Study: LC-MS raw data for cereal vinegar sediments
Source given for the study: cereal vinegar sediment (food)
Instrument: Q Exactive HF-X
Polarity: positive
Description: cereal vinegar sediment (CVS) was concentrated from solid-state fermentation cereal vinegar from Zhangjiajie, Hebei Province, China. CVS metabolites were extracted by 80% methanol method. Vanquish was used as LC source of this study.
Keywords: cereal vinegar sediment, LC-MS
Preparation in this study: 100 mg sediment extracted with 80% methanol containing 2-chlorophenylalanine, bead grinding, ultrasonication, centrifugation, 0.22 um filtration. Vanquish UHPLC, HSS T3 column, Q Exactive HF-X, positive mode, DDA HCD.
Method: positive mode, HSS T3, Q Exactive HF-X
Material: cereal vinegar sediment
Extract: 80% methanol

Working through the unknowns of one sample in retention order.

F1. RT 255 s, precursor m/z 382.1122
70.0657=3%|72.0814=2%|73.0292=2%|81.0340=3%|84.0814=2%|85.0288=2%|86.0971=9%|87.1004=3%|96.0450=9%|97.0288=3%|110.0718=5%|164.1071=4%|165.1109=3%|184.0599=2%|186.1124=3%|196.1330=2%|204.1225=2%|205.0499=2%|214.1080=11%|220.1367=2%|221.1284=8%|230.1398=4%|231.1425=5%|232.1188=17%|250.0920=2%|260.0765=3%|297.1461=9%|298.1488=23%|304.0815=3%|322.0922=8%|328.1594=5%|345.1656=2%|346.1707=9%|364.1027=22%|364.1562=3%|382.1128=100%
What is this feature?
Best ion formula, uncertain: C15H21NNaO9+.
Peak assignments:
  70.0657 C4H8N+
  72.0814 C4H10N+
  73.0292 C3H5O2+
  81.0340 C5H5O+
  84.0814 C5H10N+
  85.0288 C4H5O2+
  86.0971 C5H12N+
  96.0450 C5H6NO+
  97.0288 C5H5O2+
  164.1071 C10H14NO+
  184.0599 C6H11NNaO4+
  186.1124 C9H16NO3+
  205.0499 C11H9O4+
  214.1080 C10H16NO4+
  230.1398 C11H20NO4+
  232.1188 C10H18NO5+
  304.0815 C13H15NNaO6+ (C2H6O3 lost)
  322.0922 C13H17NNaO7+ (C2H4O2 lost)
  364.1027 C15H19NNaO8+ (H2O lost)
  382.1128 precursor

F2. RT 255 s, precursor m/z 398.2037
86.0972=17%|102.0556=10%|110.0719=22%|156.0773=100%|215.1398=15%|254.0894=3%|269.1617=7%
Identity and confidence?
Tentatively CC(C)CC(NC(=O)C(N)CCC(=O)O)C(=O)NC(Cc1cnc[nH]1)C(=O)O or a related isomer (C17H27N5O6, [M+H]+).
Peak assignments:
  86.0972 C5H12N+
  102.0556 C4H8NO2+
  110.0719 C5H8N3+
  156.0773 C6H10N3O2+
  215.1398 C10H19N2O3+
  269.1617 C12H21N4O3+

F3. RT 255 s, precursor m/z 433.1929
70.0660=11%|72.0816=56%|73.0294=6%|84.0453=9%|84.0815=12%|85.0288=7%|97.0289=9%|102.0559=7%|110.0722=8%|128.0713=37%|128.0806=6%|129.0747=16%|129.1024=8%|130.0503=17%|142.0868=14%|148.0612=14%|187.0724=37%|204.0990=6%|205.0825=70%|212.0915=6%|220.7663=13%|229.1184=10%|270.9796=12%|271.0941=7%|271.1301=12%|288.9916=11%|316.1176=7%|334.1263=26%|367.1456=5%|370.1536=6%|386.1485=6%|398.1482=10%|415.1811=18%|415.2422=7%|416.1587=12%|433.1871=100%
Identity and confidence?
By mass alone: 148.0612 C5H10NO4+, 142.0868 C7H12NO2+, 130.0503 C5H8NO3+, 129.1024 C6H13N2O+, 128.0713 C6H10NO2+, 110.0722 C5H8N3+, 102.0559 C4H8NO2+, 97.0289 C5H5O2+, 85.0288 C4H5O2+, 84.0815 C5H10N+, 84.0453 C4H6NO+, 72.0816 C4H10N+.

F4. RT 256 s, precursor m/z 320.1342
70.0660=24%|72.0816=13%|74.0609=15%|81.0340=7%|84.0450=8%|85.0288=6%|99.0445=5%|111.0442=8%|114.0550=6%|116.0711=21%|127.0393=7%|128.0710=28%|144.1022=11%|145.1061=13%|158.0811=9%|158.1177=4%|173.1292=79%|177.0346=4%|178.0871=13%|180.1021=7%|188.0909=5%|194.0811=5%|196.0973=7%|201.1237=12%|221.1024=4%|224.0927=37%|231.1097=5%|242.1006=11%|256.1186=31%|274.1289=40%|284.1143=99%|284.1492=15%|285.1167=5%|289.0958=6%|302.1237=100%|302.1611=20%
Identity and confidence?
C13H22NO8+; most likely C13H21NO8 as [M+H]+. No structure assigned.
Peak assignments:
  70.0660 C4H8N+
  72.0816 C4H10N+
  74.0609 C3H8NO+
  81.0340 C5H5O+
  84.0450 C4H6NO+
  85.0288 C4H5O2+
  99.0445 C5H7O2+
  111.0442 C6H7O2+
  114.0550 C5H8NO2+
  116.0711 C5H10NO2+
  127.0393 C6H7O3+
  128.0710 C6H10NO2+
  144.1022 C7H14NO2+
  158.0811 C7H12NO3+
  158.1177 C8H16NO2+
  178.0871 C10H12NO2+
  180.1021 C10H14NO2+
  194.0811 C10H12NO3+
  196.0973 C10H14NO3+
  221.1024 C9H17O6+ (C4H5NO2 lost)
  224.0927 C11H14NO4+ (C2H8O4 lost)
  256.1186 C12H18NO5+ (CH2O2 + H2O lost)
  274.1289 C12H20NO6+ (CH2O2 lost)
  284.1143 C13H18NO6+ (2 H2O lost)

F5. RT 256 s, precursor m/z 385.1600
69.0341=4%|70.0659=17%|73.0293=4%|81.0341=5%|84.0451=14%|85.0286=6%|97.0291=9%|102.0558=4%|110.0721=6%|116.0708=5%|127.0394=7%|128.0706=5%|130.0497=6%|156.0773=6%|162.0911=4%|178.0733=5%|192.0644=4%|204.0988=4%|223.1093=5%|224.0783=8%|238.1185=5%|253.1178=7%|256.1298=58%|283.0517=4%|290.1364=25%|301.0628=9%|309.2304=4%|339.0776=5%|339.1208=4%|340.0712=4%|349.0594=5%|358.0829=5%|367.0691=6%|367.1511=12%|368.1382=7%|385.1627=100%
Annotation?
The ion is C17H25N2O8+. This ion alone may not settle the call.
Peak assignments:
  69.0341 C4H5O+
  70.0659 C4H8N+
  73.0293 C3H5O2+
  81.0341 C5H5O+
  84.0451 C4H6NO+
  85.0286 C4H5O2+
  97.0291 C5H5O2+
  102.0558 C4H8NO2+
  116.0708 C5H10NO2+
  127.0394 C6H7O3+
  128.0706 C6H10NO2+
  130.0497 C5H8NO3+
  162.0911 C10H12NO+
  223.1093 C11H15N2O3+
  224.0783 C7H14NO7+
  339.1208 C15H19N2O7+ (C2H6O lost)
  367.1511 C17H23N2O7+ (H2O lost)
  385.1627 precursor

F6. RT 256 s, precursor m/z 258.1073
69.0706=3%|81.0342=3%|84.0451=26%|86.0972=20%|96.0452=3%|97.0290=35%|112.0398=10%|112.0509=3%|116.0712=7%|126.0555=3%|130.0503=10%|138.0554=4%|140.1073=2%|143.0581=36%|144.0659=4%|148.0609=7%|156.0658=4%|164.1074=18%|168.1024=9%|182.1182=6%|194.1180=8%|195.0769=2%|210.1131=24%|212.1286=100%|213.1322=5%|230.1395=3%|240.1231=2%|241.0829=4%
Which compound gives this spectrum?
Best ion formula, uncertain: C10H16N3O5+.

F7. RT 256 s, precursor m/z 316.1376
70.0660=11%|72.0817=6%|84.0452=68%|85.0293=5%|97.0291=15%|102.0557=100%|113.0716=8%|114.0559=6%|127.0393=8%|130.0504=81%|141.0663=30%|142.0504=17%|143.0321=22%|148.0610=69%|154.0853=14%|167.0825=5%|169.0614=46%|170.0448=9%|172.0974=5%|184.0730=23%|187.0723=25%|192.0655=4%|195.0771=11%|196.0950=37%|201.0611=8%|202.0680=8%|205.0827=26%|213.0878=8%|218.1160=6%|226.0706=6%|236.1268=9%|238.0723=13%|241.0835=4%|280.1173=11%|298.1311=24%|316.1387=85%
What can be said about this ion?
Candidate ion formulas, none certain: C8H23N5O6P+, score 0.12. Precursor loses 2 H2O to 280.1173, C6H10O5 to 154.0853. By mass alone: 169.0614 C7H9N2O3+, 148.0610 C5H10NO4+, 141.0663 C6H9N2O2+, 130.0504 C5H8NO3+, 127.0393 C6H7O3+, 114.0559 C5H8NO2+, 113.0716 C5H9N2O+, 102.0557 C4H8NO2+, 97.0291 C5H5O2+, 84.0452 C4H6NO+, 70.0660 C4H8N+.

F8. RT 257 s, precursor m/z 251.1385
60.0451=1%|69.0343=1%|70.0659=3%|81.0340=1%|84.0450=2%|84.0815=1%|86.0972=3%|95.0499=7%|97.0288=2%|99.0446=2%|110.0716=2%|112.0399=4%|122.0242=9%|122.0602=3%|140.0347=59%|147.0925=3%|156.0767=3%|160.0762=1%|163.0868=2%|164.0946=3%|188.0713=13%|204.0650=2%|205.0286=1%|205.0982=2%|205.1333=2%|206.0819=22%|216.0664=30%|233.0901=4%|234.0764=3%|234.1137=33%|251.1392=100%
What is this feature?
Best ion formula, uncertain: C13H19N2O3+.
Peak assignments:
  70.0659 C4H8N+
  86.0972 C5H12N+
  95.0499 C6H7O+
  112.0399 C5H6NO2+
  122.0242 C6H4NO2+
  122.0602 C7H8NO+
  140.0347 C6H6NO3+
  147.0925 C9H11N2+
  188.0713 C11H10NO2+ (C2H9NO lost)
  206.0819 C11H12NO3+ (C2H7N lost)
  234.1137 C13H16NO3+ (NH3 lost)
  251.1392 precursor

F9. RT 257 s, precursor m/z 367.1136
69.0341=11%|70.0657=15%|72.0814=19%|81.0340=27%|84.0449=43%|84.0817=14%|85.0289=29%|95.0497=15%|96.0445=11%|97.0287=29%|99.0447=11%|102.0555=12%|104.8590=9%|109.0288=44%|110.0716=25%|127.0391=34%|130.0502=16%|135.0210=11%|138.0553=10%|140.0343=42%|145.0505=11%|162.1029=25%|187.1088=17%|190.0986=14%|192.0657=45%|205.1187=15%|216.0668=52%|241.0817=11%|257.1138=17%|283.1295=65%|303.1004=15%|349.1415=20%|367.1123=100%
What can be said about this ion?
By mass alone: 162.1029 C9H12N3+, 145.0505 C6H9O4+, 140.0343 C6H6NO3+, 138.0553 C7H8NO2+, 130.0502 C5H8NO3+, 127.0391 C6H7O3+, 110.0716 C5H8N3+, 109.0288 C6H5O2+, 102.0555 C4H8NO2+, 99.0447 C5H7O2+, 97.0287 C5H5O2+, 96.0445 C5H6NO+, 95.0497 C6H7O+, 85.0289 C4H5O2+, 84.0817 C5H10N+, 84.0449 C4H6NO+, 81.0340 C5H5O+, 72.0814 C4H10N+, 70.0657 C4H8N+, 69.0341 C4H5O+.

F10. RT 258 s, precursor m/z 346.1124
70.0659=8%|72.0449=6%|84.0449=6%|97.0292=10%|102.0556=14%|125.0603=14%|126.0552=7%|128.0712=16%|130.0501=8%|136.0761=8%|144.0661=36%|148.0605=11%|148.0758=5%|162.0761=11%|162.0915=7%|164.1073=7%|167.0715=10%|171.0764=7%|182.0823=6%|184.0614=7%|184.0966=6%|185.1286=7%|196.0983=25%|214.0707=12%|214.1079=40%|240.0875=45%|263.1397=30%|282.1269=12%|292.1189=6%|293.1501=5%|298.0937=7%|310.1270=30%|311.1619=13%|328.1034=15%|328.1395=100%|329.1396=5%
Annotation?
Precursor loses H2O to 328.1034, C5H8O4 to 214.0707. By mass alone: 167.0715 C9H11O3+, 164.1073 C10H14NO+, 144.0661 C6H10NO3+, 136.0761 C8H10NO+, 130.0501 C5H8NO3+, 128.0712 C6H10NO2+, 126.0552 C6H8NO2+, 125.0603 C7H9O2+, 102.0556 C4H8NO2+, 97.0292 C5H5O2+, 84.0449 C4H6NO+, 72.0449 C3H6NO+, 70.0659 C4H8N+.

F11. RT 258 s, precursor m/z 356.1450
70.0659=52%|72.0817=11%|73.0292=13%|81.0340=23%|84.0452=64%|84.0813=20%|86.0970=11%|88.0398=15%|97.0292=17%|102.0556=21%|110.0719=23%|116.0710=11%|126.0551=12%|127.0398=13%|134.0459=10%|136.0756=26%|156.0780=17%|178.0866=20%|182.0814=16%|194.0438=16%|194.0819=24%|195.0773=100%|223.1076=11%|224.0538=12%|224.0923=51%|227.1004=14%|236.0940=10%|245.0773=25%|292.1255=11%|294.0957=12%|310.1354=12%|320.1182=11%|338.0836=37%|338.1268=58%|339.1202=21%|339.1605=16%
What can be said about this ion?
Precursor loses NH3 to 339.1202. By mass alone: 127.0398 C6H7O3+, 126.0551 C6H8NO2+, 116.0710 C5H10NO2+, 110.0719 C5H8N3+, 102.0556 C4H8NO2+, 97.0292 C5H5O2+, 88.0398 C3H6NO2+, 86.0970 C5H12N+, 84.0813 C5H10N+, 84.0452 C4H6NO+, 81.0340 C5H5O+, 73.0292 C3H5O2+, 70.0659 C4H8N+.

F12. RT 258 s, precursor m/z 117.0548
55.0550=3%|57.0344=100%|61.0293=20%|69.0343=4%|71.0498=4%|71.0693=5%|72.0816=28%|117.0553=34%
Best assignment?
C5H9O3+; most likely C5H8O3 as [M+H]+. No structure assigned.
Peak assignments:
  57.0344 C3H5O+ (C2H4O2 lost)
  61.0293 C2H5O2+ (C3H4O lost)
  117.0553 precursor

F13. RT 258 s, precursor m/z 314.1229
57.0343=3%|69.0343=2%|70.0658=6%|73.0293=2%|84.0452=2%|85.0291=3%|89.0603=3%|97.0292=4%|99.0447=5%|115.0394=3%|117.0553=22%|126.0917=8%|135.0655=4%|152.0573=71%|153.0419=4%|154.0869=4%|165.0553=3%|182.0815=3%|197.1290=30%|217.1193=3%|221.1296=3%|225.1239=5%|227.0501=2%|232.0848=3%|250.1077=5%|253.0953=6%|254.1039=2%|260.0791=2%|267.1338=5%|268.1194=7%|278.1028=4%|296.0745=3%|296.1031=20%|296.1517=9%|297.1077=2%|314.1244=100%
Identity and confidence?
The ion is C14H20NO7+. This ion alone may not settle the call.

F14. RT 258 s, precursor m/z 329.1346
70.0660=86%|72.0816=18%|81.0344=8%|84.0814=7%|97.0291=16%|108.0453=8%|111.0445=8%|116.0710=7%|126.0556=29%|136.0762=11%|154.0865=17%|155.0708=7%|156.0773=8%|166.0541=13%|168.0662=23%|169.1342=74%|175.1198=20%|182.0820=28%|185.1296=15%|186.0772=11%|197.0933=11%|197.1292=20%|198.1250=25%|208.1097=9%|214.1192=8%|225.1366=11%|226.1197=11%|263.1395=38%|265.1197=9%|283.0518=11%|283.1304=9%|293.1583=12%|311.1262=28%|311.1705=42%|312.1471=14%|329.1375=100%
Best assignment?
Best ion formula, uncertain: C14H21N2O7+.
Peak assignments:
  70.0660 C4H8N+
  72.0816 C4H10N+
  81.0344 C5H5O+
  84.0814 C5H10N+
  97.0291 C5H5O2+
  108.0453 C6H6NO+
  111.0445 C6H7O2+
  116.0710 C5H10NO2+
  126.0556 C6H8NO2+
  136.0762 C8H10NO+
  154.0865 C8H12NO2+
  155.0708 C8H11O3+
  166.0541 C11H6N2+•
  168.0662 C8H10NO3+
  169.1342 C9H17N2O+
  182.0820 C9H12NO3+
  185.1296 C9H17N2O2+
  186.0772 C8H12NO4+
  197.0933 C9H13N2O3+
  197.1292 C10H17N2O2+
  208.1097 C12H16O3+•
  225.1366 C12H19NO3+•
  265.1197 C13H17N2O4+ (CH2O2 + H2O lost)
  283.1304 C13H19N2O5+ (CH2O2 lost)
  311.1262 C14H19N2O6+ (H2O lost)
  329.1375 precursor

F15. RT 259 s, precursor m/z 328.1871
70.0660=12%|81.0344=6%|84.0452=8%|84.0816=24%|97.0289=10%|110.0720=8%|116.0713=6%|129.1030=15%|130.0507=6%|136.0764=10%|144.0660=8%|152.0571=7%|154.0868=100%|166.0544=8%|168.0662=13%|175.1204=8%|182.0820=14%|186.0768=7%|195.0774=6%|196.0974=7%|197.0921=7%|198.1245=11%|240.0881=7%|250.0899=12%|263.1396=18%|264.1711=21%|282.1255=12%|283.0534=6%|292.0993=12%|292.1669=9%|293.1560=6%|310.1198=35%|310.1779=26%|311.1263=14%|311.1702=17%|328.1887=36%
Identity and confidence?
Best ion formula, uncertain: C15H26N3O5+.
Peak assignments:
  70.0660 C4H8N+
  81.0344 C5H5O+
  84.0452 C4H6NO+
  84.0816 C5H10N+
  97.0289 C5H5O2+
  110.0720 C5H8N3+
  116.0713 C5H10NO2+
  129.1030 C6H13N2O+
  130.0507 C5H8NO3+
  136.0764 C8H10NO+
  144.0660 C6H10NO3+
  154.0868 C8H12NO2+
  168.0662 C8H10NO3+
  182.0820 C9H12NO3+
  186.0768 C8H12NO4+
  195.0774 C9H11N2O3+
  196.0974 C10H14NO3+
  197.0921 C9H13N2O3+
  198.1245 C9H16N3O2+
  240.0881 C11H14NO5+ (C4H12N2 lost)
  263.1396 C14H19N2O3+ (CH7NO2 lost)
  264.1711 C14H22N3O2+ (CH2O2 + H2O lost)
  292.1669 C15H22N3O3+ (2 H2O lost)
  310.1779 C15H24N3O4+ (H2O lost)
  328.1887 precursor

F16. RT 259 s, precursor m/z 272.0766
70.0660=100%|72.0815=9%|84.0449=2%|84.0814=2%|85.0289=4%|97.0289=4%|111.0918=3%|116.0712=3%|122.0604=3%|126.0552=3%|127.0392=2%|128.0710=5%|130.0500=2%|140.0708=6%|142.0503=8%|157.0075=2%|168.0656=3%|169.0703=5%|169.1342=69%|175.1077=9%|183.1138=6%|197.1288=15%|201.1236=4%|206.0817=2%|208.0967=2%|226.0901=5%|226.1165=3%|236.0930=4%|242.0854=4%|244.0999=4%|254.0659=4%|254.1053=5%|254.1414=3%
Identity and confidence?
Best ion formula, uncertain: C11H14NO7+. A better scan would help confirm this.
Peak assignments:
  70.0660 C4H8N+
  72.0815 C4H10N+
  128.0710 C6H10NO2+
  140.0708 C7H10NO2+
  142.0503 C6H8NO3+
